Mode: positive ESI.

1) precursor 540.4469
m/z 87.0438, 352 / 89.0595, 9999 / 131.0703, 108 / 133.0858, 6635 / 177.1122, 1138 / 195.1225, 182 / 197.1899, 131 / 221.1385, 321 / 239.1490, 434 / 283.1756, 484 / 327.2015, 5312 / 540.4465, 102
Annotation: Tentatively CCCCCCCCCCCCCCOCCOCCOCCOCCOCCOCCOCCO or a related isomer (C28H58O8, [M+NH4]+). Observed at 12.2 min.
Assigned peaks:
- 239.1490 = C10H23O6+
- 327.2015 = C14H31O8+
- 540.4465 = C28H62NO8+ precursor
Chance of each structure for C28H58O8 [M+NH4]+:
- CCCCCCCCCCCCCCOCCOCCOCCOCCOCCOCCOCCO 0.61
- other 0.39

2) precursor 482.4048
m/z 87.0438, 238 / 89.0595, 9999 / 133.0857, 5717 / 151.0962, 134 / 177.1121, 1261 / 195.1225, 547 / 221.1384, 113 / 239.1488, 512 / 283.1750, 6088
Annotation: C25H56NO7+; most likely C25H52O7 as [M+NH4]+. No structure assigned. Class: Organooxygen compounds. Observed at 12.2 min.
Assigned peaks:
- 195.1225 = C8H19O5+
- 239.1488 = C10H23O6+
- 283.1750 = C12H27O7+
Chance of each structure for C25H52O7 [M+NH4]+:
- CCCCCCCCCCCCCOCCOCCOCCOCCOCCOCCO 0.27
- CCCCCCCCCCCC(C)OCCOCCOCCOCCOCCOCCO (in silico) 0.08
- other 0.65

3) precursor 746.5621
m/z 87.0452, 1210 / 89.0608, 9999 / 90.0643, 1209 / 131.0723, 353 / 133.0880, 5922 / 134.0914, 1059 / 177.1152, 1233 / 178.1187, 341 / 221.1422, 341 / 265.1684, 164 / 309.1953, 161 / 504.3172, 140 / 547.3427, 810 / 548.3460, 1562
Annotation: Ion formula probably C37H80NO13+. Observed at 12.2 min.

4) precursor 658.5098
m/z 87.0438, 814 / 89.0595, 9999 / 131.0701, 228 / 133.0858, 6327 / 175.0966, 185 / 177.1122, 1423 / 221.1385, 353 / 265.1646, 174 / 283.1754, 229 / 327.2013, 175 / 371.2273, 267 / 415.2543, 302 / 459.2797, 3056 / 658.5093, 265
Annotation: C33H72NO11+; most likely C33H68O11 as [M+NH4]+. No structure assigned. Observed at 12.2 min.
Assigned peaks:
- 87.0438 = C4H7O2+
- 89.0595 = C4H9O2+
- 177.1122 = C8H17O4+
- 459.2797 = C20H43O11+
- 658.5093 = C33H72NO11+ precursor
Chance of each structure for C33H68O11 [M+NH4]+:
- C13-Alcohol-10-ethoxylate, CCCCCCCCCCCCCOCCOCCOCCOCCOCCOCCOCCOCCOCCOCCO 0.23
- CCCCCCCCCCCC(C)OCCOCCOCCOCCOCCOCCOCCOCCOCCOCCO 0.20
- CC(C)CCCCCCCCCCOCCOCCOCCOCCOCCOCCOCCOCCOCCOCCO 0.05
- other 0.52

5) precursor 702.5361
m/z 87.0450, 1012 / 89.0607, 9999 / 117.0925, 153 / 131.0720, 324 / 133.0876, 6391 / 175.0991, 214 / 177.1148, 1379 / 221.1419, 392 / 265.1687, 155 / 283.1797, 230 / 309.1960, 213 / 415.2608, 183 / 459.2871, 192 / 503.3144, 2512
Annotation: Ion formula probably C35H76NO12+. Observed at 12.2 min.

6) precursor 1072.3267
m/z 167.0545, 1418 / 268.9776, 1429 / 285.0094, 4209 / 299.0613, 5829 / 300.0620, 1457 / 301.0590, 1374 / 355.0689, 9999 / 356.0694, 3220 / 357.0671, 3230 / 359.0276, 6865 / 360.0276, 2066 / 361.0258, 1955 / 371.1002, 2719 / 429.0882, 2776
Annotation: Reads as siloxane background ion. Observed at 12.3 min.

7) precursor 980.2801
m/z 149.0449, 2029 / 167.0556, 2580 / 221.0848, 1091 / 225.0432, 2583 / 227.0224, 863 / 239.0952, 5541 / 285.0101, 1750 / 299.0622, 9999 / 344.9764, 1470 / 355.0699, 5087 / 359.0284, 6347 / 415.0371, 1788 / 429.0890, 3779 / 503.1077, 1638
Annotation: Reads as siloxane background ion. Observed at 12.3 min.

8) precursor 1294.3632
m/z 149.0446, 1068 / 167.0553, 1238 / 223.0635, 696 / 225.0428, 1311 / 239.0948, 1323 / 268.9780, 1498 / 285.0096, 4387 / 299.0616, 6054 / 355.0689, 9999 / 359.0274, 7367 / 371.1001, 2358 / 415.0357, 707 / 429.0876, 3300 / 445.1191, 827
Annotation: Reads as siloxane background ion. Observed at 12.3 min.

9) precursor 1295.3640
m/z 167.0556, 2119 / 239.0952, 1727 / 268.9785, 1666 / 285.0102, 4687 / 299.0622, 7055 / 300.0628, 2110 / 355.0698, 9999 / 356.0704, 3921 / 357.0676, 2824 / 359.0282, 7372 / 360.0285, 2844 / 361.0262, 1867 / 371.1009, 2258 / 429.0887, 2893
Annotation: Reads as siloxane background ion. Observed at 12.3 min.

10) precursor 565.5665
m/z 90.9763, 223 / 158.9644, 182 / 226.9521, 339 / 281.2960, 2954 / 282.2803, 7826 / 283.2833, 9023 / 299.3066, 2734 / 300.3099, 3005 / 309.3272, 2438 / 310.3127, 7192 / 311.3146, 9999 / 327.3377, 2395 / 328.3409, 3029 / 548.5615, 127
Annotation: The ion is C36H73N2O2+. A better scan would help confirm this. Observed at 12.3 min.

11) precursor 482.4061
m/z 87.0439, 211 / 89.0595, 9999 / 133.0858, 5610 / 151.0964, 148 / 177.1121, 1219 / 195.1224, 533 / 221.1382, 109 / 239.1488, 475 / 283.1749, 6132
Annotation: C25H56NO7+; most likely C25H52O7 as [M+NH4]+. No structure assigned. Class: Organooxygen compounds. Observed at 12.3 min.
Assigned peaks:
- 195.1224 = C8H19O5+
- 239.1488 = C10H23O6+
- 283.1749 = C12H27O7+
Chance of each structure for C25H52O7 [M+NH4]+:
- CCCCCCCCCCCCCOCCOCCOCCOCCOCCOCCO 0.27
- CCCCCCCCCCCC(C)OCCOCCOCCOCCOCCOCCO (in silico) 0.08
- other 0.65

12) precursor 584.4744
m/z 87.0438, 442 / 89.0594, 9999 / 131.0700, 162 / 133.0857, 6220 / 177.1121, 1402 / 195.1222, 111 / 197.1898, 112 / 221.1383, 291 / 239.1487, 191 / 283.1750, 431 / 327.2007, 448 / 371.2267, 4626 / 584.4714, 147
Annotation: Tentatively CCCCCCCCCCCCCCOCCOCCOCCOCCOCCOCCOCCOCCO or a related isomer (C30H62O9, [M+NH4]+). Class: Organooxygen compounds. Observed at 12.3 min.
Assigned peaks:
- 87.0438 = C4H7O2+
- 89.0594 = C4H9O2+
- 177.1121 = C8H17O4+
- 283.1750 = C12H27O7+
- 327.2007 = C14H31O8+
- 371.2267 = C16H35O9+
- 584.4714 = C30H66NO9+ precursor
Chance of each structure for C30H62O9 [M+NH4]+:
- CCCCCCCCCCCCCCOCCOCCOCCOCCOCCOCCOCCOCCO 0.60
- other 0.40

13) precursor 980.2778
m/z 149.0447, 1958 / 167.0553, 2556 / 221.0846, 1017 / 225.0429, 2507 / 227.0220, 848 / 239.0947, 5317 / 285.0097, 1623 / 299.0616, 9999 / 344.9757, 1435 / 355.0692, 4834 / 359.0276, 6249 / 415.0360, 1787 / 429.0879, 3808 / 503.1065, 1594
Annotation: Reads as siloxane background ion. Observed at 12.3 min.

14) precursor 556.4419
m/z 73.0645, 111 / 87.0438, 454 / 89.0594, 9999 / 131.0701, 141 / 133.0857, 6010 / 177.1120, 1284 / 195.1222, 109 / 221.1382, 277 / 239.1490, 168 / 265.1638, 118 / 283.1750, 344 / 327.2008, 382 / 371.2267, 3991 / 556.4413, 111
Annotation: Likely Octaethylene glycol monododecyl ether, CCCCCCCCCCCCOCCOCCOCCOCCOCCOCCOCCOCCO or a close isomer (C28H58O9, [M+NH4]+). Observed at 12.4 min.
Assigned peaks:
- 87.0438 = C4H7O2+
- 89.0594 = C4H9O2+
- 177.1120 = C8H17O4+
- 371.2267 = C16H35O9+
- 556.4413 = C28H62NO9+ precursor
Chance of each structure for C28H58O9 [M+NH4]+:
- Octaethylene glycol monododecyl ether, CCCCCCCCCCCCOCCOCCOCCOCCOCCOCCOCCOCCO 0.71
- other 0.29

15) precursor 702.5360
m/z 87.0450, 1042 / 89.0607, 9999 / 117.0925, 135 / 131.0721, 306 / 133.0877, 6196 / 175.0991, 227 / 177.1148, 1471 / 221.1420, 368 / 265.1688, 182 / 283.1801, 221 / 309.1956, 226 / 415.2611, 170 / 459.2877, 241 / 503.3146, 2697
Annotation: Ion formula probably C35H76NO12+. Observed at 12.4 min.

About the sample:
Instrument: Orbitrap ID-X
Study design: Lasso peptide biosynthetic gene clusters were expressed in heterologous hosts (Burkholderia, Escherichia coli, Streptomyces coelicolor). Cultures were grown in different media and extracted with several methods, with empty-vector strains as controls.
Sample: method: Orbitrap ID-X LC-MS/MS; run type: standard
Title: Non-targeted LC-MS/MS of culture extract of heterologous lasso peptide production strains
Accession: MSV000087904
